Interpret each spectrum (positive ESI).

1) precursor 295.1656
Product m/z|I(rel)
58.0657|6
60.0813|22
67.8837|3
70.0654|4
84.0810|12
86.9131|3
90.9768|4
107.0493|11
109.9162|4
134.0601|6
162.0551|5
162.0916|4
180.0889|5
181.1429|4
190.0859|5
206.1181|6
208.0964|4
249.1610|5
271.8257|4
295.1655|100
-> C15H23N2O4+; most likely C15H23N2O4 as [M]+. No structure assigned. Class: Carboxylic acids and derivatives. (p = 0.87). Elutes at 0.7 min.
Fragment ions: m/z 58.0657 C3H8N+ | m/z 60.0813 C3H10N+ | m/z 70.0654 C4H8N+ | m/z 84.0810 C5H10N+ | m/z 107.0493 C7H7O+ | m/z 134.0601 C8H8NO+ | m/z 162.0551 C9H8NO2+ | m/z 162.0916 C10H12NO+ | m/z 180.0889 C9H12N2O2+• | m/z 190.0859 C11H12NO2+ | m/z 206.1181 C12H16NO2+ (C3H7NO2 lost) | m/z 208.0964 C11H14NO3+ (C4H9NO lost) | m/z 249.1610 C14H21N2O2+ (CH2O2 lost) | m/z 295.1655 precursor
Chance of each structure for C15H23N2O4 [M]+: 0.22 CC(C(=O)NC(Cc1ccc(O)cc1)C(=O)O)[N+](C)(C)C (in silico) | 0.78 something else

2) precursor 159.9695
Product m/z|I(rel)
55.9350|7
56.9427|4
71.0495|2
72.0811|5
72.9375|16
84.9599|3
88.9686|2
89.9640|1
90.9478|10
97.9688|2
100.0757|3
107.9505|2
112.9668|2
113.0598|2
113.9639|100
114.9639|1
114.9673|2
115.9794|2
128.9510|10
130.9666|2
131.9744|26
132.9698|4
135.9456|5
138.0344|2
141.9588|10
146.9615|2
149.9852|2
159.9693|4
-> Likely inorganic or metal-containing ion. (p = 0.80). Elutes at 0.7 min.

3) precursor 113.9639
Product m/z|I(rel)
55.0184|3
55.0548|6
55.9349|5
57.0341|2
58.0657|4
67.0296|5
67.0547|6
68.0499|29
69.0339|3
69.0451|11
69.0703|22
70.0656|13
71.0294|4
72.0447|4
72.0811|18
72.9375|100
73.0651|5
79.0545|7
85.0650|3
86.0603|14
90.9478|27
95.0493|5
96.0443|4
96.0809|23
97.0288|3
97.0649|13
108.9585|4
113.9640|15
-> Probably not a sample metabolite as such: iron adduct ion, FeC2H4NO+. (p = 0.97). Elutes at 0.7 min.

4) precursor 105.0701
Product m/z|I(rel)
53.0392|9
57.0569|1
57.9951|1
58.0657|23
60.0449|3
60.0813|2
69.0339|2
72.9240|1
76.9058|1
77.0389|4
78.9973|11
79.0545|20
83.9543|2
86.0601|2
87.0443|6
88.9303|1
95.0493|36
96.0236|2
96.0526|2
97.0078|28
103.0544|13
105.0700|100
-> Ion formula probably C8H9+. Elutes at 0.7 min.

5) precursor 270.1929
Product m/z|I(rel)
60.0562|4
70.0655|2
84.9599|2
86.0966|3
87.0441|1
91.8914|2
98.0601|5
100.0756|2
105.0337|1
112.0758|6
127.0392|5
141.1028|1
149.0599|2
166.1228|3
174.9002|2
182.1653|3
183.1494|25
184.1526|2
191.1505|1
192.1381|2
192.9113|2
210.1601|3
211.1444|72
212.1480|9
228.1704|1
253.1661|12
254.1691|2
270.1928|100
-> Tentatively cyclo(L-Leu-Arg), CC(C)CC1NC(=O)C(CCCNC(=N)N)NC1=O or a related isomer (C12H23N5O2, [M+H]+). Class: Carboxylic acids and derivatives. (p = 0.51). Elutes at 0.7 min.
Fragment ions: m/z 86.0966 C5H12N+ | m/z 98.0601 C5H8NO+ | m/z 112.0758 C6H10NO+ | m/z 166.1228 C10H16NO+ | m/z 183.1494 C10H19N2O+ (C2H5N3O lost) | m/z 210.1601 C11H20N3O+ (CH4N2O lost) | m/z 211.1444 C11H19N2O2+ (CH5N3 lost) | m/z 253.1661 C12H21N4O2+ (NH3 lost) | m/z 270.1928 precursor
Chance of each structure for C12H23N5O2 [M+H]+: 0.36 cyclo(L-Leu-Arg), CC(C)CC1NC(=O)C(CCCNC(=N)N)NC1=O | 0.08 CCC(C)C1NC(=O)C(CCCNC(=N)N)NC1=O (in silico) | 0.56 something else

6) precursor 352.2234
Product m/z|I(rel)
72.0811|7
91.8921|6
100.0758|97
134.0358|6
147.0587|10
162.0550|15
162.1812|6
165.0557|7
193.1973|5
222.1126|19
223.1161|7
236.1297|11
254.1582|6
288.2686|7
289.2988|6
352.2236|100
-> C18H30N3O4+; most likely C18H29N3O4 as [M+H]+. No structure assigned. Class: Phenols. (p = 0.88). Elutes at 0.7 min.
Fragment ions: m/z 72.0811 C4H10N+ | m/z 100.0758 C5H10NO+ | m/z 134.0358 C6H4N3O+ | m/z 162.0550 C9H8NO2+ | m/z 165.0557 C9H9O3+ | m/z 222.1126 C12H16NO3+ | m/z 352.2236 precursor
Chance of each structure for C18H29N3O4 [M+H]+: 0.19 CC(=O)NCCCNCCCCNC(=O)CCc1ccc(O)c(O)c1 (in silico) | 0.81 something else

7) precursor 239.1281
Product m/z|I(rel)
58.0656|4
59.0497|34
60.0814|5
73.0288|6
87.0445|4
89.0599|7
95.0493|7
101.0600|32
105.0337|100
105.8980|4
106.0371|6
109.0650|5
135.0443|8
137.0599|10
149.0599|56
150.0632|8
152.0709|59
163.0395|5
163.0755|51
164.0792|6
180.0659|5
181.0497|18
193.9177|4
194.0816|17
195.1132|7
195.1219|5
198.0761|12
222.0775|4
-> Ion formula probably C13H19O4+. (p = 0.71). Elutes at 0.8 min.
Fragment ions: m/z 59.0497 C3H7O+ | m/z 73.0288 C3H5O2+ | m/z 87.0445 C4H7O2+ | m/z 89.0599 C4H9O2+ | m/z 95.0493 C6H7O+ | m/z 101.0600 C5H9O2+ | m/z 105.0337 C7H5O+ | m/z 109.0650 C7H9O+ | m/z 135.0443 C8H7O2+ | m/z 137.0599 C8H9O2+ | m/z 149.0599 C9H9O2+ (C4H10O2 lost) | m/z 163.0755 C10H11O2+ (C3H8O2 lost) | m/z 181.0497 C9H9O4+ (C4H10 lost)

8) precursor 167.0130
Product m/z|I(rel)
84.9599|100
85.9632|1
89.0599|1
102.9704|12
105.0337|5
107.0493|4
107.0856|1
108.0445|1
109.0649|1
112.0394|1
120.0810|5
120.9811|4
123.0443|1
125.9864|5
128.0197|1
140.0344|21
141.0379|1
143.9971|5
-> Probably not a sample metabolite as such: calcium adduct ion, CaC5H7N2O2+. (p = 0.86). Elutes at 0.8 min.

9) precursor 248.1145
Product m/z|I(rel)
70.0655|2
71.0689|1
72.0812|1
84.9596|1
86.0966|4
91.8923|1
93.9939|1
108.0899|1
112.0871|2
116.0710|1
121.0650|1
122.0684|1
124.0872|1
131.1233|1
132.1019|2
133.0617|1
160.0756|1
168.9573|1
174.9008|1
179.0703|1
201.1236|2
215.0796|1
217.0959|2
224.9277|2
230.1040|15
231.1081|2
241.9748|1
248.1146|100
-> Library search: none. Candidate ion formulas, none certain: C11H14N5O2+ 0.89. Top candidate: [M+H]+ of C11H13N5O2. Under C11H14N5O2+: assigned ions: 230.1040 C11H12N5O+, 124.0872 C6H10N3+, 121.0650 C8H9O+, 116.0710 C5H10NO2+, 112.0871 C5H10N3+, 72.0812 C4H10N+, 70.0655 C4H8N+. Losses from the precursor: H2O to 230.1040. Elutes at 0.8 min.

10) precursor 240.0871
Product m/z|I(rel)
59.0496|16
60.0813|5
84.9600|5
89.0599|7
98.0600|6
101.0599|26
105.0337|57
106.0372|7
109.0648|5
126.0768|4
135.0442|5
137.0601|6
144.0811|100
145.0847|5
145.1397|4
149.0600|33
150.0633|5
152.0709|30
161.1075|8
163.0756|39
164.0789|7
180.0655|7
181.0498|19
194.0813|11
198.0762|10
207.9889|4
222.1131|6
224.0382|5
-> Likely CC(=O)NC(Cc1ccc(O)c(O)c1)C(=O)O or a close isomer (C11H13NO5, [M+H]+). Class: Carboxylic acids and derivatives. (p = 0.81). Elutes at 0.8 min.
Fragment ions: m/z 59.0496 C3H7O+ | m/z 60.0813 C3H10N+ | m/z 89.0599 C4H9O2+ | m/z 98.0600 C5H8NO+ | m/z 101.0599 C5H9O2+ | m/z 105.0337 C7H5O+ | m/z 109.0648 C7H9O+ | m/z 135.0442 C8H7O2+ | m/z 137.0601 C8H9O2+ | m/z 144.0811 C10H10N+ (CH4O5 lost) | m/z 149.0600 C9H9O2+ (C2H5NO3 lost) | m/z 152.0709 C8H10NO2+ (C3H4O3 lost) | m/z 163.0756 C10H11O2+ (CH3NO3 lost) | m/z 180.0655 C9H10NO3+ (C2H4O2 lost) | m/z 181.0498 C9H9O4+ (C2H5NO lost) | m/z 194.0813 C10H12NO3+ (CH2O2 lost) | m/z 198.0762 C9H12NO4+ (C2H2O lost)
Chance of each structure for C11H13NO5 [M+H]+: 0.45 CC(=O)NC(Cc1ccc(O)c(O)c1)C(=O)O | 0.55 something else

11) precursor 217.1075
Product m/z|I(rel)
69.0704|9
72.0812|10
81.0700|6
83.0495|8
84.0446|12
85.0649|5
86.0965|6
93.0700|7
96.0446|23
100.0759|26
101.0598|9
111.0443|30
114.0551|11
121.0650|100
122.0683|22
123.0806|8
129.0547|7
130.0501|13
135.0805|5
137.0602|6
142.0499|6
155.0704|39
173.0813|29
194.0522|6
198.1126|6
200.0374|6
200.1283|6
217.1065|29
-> C10H17O5+; most likely C10H16O5 as [M+H]+. No structure assigned. This scan alone may not settle the call. (p = 0.76). Elutes at 0.8 min.
Fragment ions: m/z 69.0704 C5H9+ | m/z 81.0700 C6H9+ | m/z 83.0495 C5H7O+ | m/z 85.0649 C5H9O+ | m/z 93.0700 C7H9+ | m/z 101.0598 C5H9O2+ | m/z 111.0443 C6H7O2+ | m/z 121.0650 C8H9O+ (C2H8O4 lost) | m/z 123.0806 C8H11O+ (C2H6O4 lost) | m/z 129.0547 C6H9O3+ (C4H8O2 lost) | m/z 135.0805 C9H11O+ (CH6O4 lost) | m/z 137.0602 C8H9O2+ (C2H8O3 lost) | m/z 155.0704 C8H11O3+ (C2H6O2 lost) | m/z 173.0813 C8H13O4+ (C2H4O lost) | m/z 217.1065 precursor

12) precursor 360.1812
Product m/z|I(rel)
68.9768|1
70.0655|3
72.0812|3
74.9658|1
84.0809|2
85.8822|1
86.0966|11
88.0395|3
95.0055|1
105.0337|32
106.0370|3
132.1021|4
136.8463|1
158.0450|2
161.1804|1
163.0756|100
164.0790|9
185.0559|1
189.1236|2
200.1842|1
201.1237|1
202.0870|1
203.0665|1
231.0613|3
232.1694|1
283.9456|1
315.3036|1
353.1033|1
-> Tentatively Di(propylene glycol) dibenzoate, CC(COCC(C)OC(=O)c1ccccc1)OC(=O)c1ccccc1 (C20H22O5, [M+NH4]+). (p = 0.61). Elutes at 0.8 min.
Fragment ions: m/z 105.0337 C7H5O+ | m/z 163.0756 C10H11O2+
Chance of each structure for C20H22O5 [M+NH4]+: 0.61 Di(propylene glycol) dibenzoate, CC(COCC(C)OC(=O)c1ccccc1)OC(=O)c1ccccc1 | 0.14 2-(2-benzoyloxypropoxy)propyl benzoate, CC(COC(=O)c1ccccc1)OCC(C)OC(=O)c1ccccc1 | 0.06 2-(1-benzoyloxypropan-2-yloxy)propyl benzoate, CC(COC(=O)c1ccccc1)OC(C)COC(=O)c1ccccc1 | 0.04 3-(3-benzoyloxypropoxy)propyl benzoate, O=C(OCCCOCCCOC(=O)c1ccccc1)c1ccccc1 | 0.15 something else

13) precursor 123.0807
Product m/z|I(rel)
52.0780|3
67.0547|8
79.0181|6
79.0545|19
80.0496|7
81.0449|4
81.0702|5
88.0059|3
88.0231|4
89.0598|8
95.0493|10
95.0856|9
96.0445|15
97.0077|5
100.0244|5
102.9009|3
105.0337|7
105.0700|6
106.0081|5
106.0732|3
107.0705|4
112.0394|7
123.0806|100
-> C8H11O+; most likely C8H10O as [M+H]+. No structure assigned. Elutes at 0.8 min.

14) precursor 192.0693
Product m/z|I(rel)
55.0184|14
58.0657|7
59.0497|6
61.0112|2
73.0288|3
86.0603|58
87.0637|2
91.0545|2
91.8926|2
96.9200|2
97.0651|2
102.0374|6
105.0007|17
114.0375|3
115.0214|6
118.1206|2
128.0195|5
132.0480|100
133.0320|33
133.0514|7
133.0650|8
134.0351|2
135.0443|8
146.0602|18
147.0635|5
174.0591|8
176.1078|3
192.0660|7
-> Likely 3-(2-acetamidoethylsulfanyl)propanoic acid, CC(=O)NCCSCCC(=O)O (C7H13NO3S, [M+H]+). Class: Carboxylic acids and derivatives. (p = 0.72). Elutes at 0.8 min.
Fragment ions: m/z 55.0184 C3H3O+ | m/z 58.0657 C3H8N+ | m/z 59.0497 C3H7O+ | m/z 86.0603 C4H8NO+ | m/z 102.0374 C4H8NS+ (C3H6O3 lost) | m/z 105.0007 C3H5O2S+ (C4H9NO lost) | m/z 115.0214 C5H7OS+ (C2H7NO2 lost) | m/z 132.0480 C5H10NOS+ (C2H4O2 lost) | m/z 133.0320 C5H9O2S+ (C2H5NO lost) | m/z 174.0591 C7H12NO2S+ (H2O lost)
Chance of each structure for C7H13NO3S [M+H]+: 0.72 3-(2-acetamidoethylsulfanyl)propanoic acid, CC(=O)NCCSCCC(=O)O | 0.28 something else

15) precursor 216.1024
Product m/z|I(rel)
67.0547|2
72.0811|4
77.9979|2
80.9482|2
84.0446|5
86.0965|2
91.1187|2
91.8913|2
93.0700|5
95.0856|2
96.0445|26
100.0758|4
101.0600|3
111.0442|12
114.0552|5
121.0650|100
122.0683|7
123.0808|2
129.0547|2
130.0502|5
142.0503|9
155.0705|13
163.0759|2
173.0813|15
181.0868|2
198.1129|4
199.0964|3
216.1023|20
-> Ion formula probably C13H14NO2+. (p = 0.75). Elutes at 0.9 min.
Fragment ions: m/z 84.0446 C4H6NO+ | m/z 93.0700 C7H9+ | m/z 96.0445 C5H6NO+ | m/z 100.0758 C5H10NO+ | m/z 111.0442 C6H7O2+ | m/z 114.0552 C5H8NO2+ | m/z 121.0650 C8H9O+ (C5H5NO lost) | m/z 216.1023 precursor

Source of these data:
Organism or sample type: Mus musculus
MS platform: Q Exactive
Method: C18 positive mode DDA Q Exactive
Material: feces
Project: Maternal Infant Mouse Antibiotics
